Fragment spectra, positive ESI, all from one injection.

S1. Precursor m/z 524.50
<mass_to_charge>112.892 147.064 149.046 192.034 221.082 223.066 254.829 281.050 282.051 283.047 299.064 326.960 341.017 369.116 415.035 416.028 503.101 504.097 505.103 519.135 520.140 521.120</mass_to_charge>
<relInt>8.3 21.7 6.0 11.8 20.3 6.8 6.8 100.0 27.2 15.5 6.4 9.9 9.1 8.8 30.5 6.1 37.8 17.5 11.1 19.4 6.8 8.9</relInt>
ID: Likely siloxane background ion. Estimated probability 0.95. It comes off at 4.3 min.

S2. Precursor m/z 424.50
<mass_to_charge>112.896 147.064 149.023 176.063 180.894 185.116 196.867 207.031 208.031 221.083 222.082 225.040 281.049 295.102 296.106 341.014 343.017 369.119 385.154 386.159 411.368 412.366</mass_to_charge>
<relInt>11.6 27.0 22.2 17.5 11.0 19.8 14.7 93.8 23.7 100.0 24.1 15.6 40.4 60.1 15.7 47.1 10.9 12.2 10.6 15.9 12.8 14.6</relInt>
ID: Likely siloxane background ion. Estimated probability 0.95. It comes off at 4.3 min.

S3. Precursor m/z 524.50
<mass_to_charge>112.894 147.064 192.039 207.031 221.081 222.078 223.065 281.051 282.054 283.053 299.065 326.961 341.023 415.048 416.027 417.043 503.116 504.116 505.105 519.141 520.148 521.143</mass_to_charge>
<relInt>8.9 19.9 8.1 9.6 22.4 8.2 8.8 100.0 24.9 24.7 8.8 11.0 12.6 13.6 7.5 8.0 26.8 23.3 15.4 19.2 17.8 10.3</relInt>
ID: Likely siloxane background ion. A better scan would help confirm this. Estimated probability 0.93. It comes off at 4.3 min.

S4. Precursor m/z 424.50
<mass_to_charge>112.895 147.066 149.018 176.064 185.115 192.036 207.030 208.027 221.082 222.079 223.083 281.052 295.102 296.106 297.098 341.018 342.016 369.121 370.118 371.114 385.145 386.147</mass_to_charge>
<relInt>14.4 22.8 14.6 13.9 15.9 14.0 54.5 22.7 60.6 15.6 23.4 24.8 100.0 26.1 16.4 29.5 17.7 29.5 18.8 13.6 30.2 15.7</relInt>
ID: Likely siloxane background ion. Estimated probability 0.95. It comes off at 4.4 min.

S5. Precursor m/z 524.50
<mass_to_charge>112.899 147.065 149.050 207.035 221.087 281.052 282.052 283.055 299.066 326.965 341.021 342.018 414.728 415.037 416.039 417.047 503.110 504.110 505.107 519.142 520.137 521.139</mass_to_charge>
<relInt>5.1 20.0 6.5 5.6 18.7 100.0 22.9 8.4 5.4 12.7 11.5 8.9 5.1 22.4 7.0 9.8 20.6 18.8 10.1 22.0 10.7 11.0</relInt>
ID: Likely siloxane background ion. Estimated probability 0.95. It comes off at 4.4 min.

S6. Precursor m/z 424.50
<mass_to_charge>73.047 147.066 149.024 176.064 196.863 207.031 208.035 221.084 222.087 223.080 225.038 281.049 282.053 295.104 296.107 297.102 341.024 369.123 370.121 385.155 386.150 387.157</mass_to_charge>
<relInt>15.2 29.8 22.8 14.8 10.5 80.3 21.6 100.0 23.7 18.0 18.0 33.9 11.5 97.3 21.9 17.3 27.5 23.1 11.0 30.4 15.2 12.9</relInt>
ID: Likely siloxane background ion. Estimated probability 0.95. It comes off at 4.4 min.

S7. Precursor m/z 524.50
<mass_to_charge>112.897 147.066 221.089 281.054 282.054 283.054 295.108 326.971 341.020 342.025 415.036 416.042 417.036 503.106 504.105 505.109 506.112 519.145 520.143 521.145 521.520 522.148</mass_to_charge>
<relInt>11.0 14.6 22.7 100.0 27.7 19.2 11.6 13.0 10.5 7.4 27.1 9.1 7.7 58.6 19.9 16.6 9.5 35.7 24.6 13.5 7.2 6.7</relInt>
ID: Likely siloxane background ion. Estimated probability 0.95. It comes off at 4.4 min.

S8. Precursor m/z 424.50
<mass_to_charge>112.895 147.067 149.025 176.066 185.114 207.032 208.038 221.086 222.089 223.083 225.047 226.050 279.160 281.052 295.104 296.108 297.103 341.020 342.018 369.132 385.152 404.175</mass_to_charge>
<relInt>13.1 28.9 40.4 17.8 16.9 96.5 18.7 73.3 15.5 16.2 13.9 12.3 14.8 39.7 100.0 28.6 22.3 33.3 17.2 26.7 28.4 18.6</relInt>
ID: Likely siloxane background ion. Estimated probability 0.95. It comes off at 4.4 min.

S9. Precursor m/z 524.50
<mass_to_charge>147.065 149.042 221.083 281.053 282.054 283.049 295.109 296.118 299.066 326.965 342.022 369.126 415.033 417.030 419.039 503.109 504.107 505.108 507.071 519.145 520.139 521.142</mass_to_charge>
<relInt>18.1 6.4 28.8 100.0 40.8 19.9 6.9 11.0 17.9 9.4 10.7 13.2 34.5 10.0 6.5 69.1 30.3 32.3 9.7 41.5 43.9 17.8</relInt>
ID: Likely siloxane background ion. Estimated probability 0.95. It comes off at 4.4 min.

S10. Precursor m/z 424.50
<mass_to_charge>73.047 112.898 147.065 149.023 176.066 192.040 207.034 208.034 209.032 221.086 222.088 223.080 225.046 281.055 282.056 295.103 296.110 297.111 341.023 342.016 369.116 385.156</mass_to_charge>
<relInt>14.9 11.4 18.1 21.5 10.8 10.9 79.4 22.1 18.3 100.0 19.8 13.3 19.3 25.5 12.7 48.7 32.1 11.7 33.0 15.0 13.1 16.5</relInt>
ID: Likely siloxane background ion. A better scan would help confirm this. Estimated probability 0.93. It comes off at 4.4 min.

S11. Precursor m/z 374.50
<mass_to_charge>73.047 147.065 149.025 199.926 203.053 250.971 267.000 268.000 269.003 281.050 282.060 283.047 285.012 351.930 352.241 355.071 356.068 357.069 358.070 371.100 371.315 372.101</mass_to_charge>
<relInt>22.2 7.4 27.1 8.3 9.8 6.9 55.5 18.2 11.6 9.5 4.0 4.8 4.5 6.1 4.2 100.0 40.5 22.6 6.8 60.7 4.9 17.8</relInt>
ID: Likely siloxane background ion. A better scan would help confirm this. Estimated probability 0.93. It comes off at 4.4 min.

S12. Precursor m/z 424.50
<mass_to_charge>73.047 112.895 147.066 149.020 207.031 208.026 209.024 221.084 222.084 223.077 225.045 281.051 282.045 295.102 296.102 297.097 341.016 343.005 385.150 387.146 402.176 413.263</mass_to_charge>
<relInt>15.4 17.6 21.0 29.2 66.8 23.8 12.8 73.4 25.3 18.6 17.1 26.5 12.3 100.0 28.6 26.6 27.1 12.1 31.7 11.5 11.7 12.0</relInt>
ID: Likely siloxane background ion. Estimated probability 0.95. It comes off at 4.4 min.

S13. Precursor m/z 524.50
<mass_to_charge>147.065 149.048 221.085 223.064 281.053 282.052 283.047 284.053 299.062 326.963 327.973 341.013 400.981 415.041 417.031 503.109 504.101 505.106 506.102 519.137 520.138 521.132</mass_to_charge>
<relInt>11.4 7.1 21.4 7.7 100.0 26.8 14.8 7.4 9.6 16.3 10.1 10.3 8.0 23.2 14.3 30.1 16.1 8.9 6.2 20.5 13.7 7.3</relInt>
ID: Likely siloxane background ion. Estimated probability 0.95. It comes off at 4.4 min.

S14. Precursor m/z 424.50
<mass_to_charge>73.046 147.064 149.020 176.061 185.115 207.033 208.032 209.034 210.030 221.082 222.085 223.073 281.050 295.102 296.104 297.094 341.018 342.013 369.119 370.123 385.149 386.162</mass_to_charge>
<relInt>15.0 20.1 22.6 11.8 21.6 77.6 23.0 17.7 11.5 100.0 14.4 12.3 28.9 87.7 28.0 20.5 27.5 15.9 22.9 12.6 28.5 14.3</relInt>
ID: Likely siloxane background ion. Estimated probability 0.95. It comes off at 4.4 min.

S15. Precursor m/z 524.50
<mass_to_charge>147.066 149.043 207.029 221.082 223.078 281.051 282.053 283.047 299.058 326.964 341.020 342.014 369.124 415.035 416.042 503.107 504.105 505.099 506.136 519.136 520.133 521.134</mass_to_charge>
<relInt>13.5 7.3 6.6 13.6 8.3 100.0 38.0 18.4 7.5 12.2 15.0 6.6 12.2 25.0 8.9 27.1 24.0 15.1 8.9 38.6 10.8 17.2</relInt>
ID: Likely siloxane background ion. Estimated probability 0.95. It comes off at 4.4 min.

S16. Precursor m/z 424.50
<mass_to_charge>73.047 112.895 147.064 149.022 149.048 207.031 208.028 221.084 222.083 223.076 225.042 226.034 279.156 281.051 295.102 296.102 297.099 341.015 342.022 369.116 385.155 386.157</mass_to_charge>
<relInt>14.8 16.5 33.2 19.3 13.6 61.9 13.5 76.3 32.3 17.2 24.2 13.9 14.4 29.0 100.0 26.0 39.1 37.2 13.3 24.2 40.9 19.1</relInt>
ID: Likely siloxane background ion. Estimated probability 0.95. It comes off at 4.4 min.

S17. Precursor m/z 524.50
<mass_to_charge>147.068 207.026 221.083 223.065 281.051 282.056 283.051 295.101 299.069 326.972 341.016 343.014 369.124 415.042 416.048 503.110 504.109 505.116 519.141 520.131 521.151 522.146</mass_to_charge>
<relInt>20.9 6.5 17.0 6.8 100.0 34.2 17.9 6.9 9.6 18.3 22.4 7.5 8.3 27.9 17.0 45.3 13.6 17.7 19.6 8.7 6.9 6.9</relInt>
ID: Likely siloxane background ion. Estimated probability 0.95. It comes off at 4.4 min.

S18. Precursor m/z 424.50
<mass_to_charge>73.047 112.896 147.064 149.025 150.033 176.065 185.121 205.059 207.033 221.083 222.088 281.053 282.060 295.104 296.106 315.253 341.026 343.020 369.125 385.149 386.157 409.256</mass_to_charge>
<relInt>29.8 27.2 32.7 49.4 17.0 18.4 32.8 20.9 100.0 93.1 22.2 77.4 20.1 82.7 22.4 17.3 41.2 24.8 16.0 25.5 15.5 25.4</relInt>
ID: Likely siloxane background ion. Estimated probability 0.95. It comes off at 4.4 min.

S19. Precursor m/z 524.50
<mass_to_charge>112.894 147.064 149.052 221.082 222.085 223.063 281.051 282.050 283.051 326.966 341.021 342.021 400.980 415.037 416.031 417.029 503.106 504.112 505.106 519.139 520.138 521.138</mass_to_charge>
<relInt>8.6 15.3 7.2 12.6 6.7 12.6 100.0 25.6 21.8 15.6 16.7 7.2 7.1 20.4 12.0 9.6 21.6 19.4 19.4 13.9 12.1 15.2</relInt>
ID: Likely siloxane background ion. Estimated probability 0.95. It comes off at 4.4 min.

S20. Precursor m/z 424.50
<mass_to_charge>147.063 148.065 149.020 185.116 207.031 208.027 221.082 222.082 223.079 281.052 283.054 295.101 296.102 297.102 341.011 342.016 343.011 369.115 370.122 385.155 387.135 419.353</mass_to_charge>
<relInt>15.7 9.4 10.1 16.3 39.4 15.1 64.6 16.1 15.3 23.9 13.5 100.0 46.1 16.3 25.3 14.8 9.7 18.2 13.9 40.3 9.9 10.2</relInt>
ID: Likely siloxane background ion. Estimated probability 0.95. It comes off at 4.4 min.

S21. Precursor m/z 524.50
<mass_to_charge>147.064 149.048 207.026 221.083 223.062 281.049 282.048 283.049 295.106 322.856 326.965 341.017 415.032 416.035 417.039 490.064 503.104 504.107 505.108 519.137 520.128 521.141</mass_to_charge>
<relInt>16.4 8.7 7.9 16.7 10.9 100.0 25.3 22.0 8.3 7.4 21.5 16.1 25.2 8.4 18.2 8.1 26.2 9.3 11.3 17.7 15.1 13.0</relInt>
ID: Likely siloxane background ion. Estimated probability 0.95. It comes off at 4.5 min.

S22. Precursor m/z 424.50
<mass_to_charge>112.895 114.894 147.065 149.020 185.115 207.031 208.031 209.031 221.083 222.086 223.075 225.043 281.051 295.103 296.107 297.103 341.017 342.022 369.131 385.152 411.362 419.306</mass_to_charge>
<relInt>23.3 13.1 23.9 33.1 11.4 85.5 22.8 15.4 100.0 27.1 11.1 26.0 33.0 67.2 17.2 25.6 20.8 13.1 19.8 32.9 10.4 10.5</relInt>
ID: Likely siloxane background ion. Estimated probability 0.95. It comes off at 4.5 min.

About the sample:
Organism: Homo sapiens
Acquired on: TripleTOF 5600+
Study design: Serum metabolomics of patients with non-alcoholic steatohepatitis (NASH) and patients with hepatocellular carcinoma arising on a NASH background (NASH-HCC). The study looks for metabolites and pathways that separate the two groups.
Clinical group: NASH without carcinoma
Material: serum
Method: SWATH positive mode
Study: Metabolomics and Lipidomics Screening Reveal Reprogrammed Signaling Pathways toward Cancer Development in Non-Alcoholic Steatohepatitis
Keywords: NASH, HCC, Cancer, Metabolomics
